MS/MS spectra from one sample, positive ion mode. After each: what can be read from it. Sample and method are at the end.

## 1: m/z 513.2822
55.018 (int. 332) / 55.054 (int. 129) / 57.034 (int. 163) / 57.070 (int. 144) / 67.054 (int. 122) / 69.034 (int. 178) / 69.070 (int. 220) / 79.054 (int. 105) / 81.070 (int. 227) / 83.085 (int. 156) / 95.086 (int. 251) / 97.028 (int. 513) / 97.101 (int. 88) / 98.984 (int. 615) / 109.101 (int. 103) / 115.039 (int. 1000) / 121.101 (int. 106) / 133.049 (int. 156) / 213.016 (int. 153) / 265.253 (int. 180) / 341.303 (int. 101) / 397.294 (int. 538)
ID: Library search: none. Ranked ion formulas (unconfirmed): C28H42NaO7+ (100% of fragment height). By mass alone: 133.049 C5H9O4+, 121.101 C9H13+, 115.039 C5H7O3+, 109.101 C8H13+, 97.101 C7H13+, 97.028 C5H5O2+, 95.086 C7H11+, 83.085 C6H11+, 81.070 C6H9+, 79.054 C6H7+, 69.070 C5H9+, 69.034 C4H5O+, 67.054 C5H7+, 57.070 C4H9+, 57.034 C3H5O+, 55.054 C4H7+, 55.018 C3H3O+. RT 7.7 min.

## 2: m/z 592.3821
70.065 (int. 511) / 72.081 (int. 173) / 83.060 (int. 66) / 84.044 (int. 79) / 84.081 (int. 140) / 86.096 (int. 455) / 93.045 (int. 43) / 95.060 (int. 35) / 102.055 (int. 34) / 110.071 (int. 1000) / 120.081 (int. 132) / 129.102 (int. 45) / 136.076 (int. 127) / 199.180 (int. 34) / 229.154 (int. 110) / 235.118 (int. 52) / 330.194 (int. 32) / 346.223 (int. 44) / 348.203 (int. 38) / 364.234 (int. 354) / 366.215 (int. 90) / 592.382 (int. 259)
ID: Tentatively CCC(C)C(NC(=O)C1CCCN1C(=O)C(Cc1cnc[nH]1)NC(=O)C(CC(C)C)NC(=O)C(N)CC(C)C)C(=O)O or a related isomer (C29H49N7O6, [M+H]+). Likely class: Polypeptides. RT 3.8 min.
Annotated peaks: m/z 70.065 C4H8N+ | m/z 72.081 C4H10N+ | m/z 83.060 C4H7N2+ | m/z 84.044 C4H6NO+ | m/z 84.081 C5H10N+ | m/z 86.096 C5H12N+ | m/z 93.045 C5H5N2+ | m/z 110.071 C5H8N3+ | m/z 120.081 C8H10N+ | m/z 129.102 C6H13N2O+ | m/z 136.076 C8H10NO+ | m/z 229.154 C11H21N2O3+ | m/z 364.234 C18H30N5O3+ | m/z 592.382 C29H50N7O6+ (precursor)
Candidates for C29H49N7O6 [M+H]+, with the chance of each: CCC(C)C(NC(=O)C1CCCN1C(=O)C(Cc1cnc[nH]1)NC(=O)C(CC(C)C)NC(=O)C(N)CC(C)C)C(=O)O 0.21 | something else 0.79

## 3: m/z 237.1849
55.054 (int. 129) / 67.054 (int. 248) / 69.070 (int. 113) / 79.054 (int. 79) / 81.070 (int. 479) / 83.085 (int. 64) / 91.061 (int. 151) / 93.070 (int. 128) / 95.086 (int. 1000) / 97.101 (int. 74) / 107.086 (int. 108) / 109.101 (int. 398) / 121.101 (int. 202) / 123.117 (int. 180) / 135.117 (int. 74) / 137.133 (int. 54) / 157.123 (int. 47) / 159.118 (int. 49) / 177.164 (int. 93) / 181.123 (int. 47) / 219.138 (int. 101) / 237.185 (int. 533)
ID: Ion C15H25O2+, likely [M+H]+ of C15H24O2; structure open. RT 4.8 min.
Annotated peaks: m/z 55.054 C4H7+ | m/z 67.054 C5H7+ | m/z 69.070 C5H9+ | m/z 79.054 C6H7+ | m/z 81.070 C6H9+ | m/z 83.085 C6H11+ | m/z 93.070 C7H9+ | m/z 95.086 C7H11+ | m/z 97.101 C7H13+ | m/z 107.086 C8H11+ | m/z 109.101 C8H13+ | m/z 121.101 C9H13+ | m/z 123.117 C9H15+ | m/z 135.117 C10H15+ | m/z 137.133 C10H17+ | m/z 157.123 C9H17O2+ (C6H8 lost) | m/z 159.118 C12H15+ (C3H10O2 lost) | m/z 177.164 C13H21+ (C2H4O2 lost) | m/z 181.123 C11H17O2+ (C4H8 lost) | m/z 237.185 C15H25O2+ (precursor)

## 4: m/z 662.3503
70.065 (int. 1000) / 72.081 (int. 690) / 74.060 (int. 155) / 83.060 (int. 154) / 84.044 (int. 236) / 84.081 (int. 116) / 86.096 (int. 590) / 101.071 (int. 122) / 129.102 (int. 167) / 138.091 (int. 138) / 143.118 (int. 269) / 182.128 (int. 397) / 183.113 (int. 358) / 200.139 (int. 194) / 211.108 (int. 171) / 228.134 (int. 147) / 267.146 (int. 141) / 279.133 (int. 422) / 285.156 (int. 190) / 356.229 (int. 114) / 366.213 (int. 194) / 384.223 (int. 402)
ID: Ion C31H48N7O9+, likely [M+H]+ of C31H47N7O9; structure open. RT 3.9 min.
Annotated peaks: m/z 70.065 C4H8N+ | m/z 72.081 C4H10N+ | m/z 74.060 C3H8NO+ | m/z 83.060 C4H7N2+ | m/z 84.044 C4H6NO+ | m/z 84.081 C5H10N+ | m/z 86.096 C5H12N+ | m/z 101.071 C4H9N2O+ | m/z 129.102 C6H13N2O+ | m/z 138.091 C8H12NO+ | m/z 143.118 C7H15N2O+ | m/z 182.128 C9H16N3O+ | m/z 183.113 C9H15N2O2+ | m/z 200.139 C9H18N3O2+ | m/z 211.108 C10H15N2O3+ | m/z 228.134 C10H18N3O3+ | m/z 267.146 C14H21NO4+• | m/z 279.133 C14H19N2O4+ | m/z 285.156 C12H21N4O4+
Candidates for C31H47N7O9 [M+H]+, with the chance of each: CC(C)C(NC(=O)C(N)CCC(N)=O)C(=O)NCC(=O)NC(C(=O)N1CCCC1C(=O)NC(Cc1ccc(O)cc1)C(=O)O)C(C)C (in silico) 0.19 | something else 0.81

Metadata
Organism: Mus musculus
MS platform: Q Exactive
Material: feces
Genotype: heterozygous Baat knockout
Extract: 70% methanol
Dataset: BAAT knockout mouse metabolome
